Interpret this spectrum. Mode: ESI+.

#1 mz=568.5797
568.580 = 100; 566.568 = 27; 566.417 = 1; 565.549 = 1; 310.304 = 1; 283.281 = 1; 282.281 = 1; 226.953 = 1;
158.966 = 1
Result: Likely inorganic or metal-containing ion. A better scan would help confirm this. Elutes at 11.0 min.

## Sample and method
Source given for the study: animalia
Acquired on: maXis
Preparation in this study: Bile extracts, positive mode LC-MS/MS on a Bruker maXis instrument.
Material: bile
Method: positive mode LC-MS/MS, maXis
Dataset: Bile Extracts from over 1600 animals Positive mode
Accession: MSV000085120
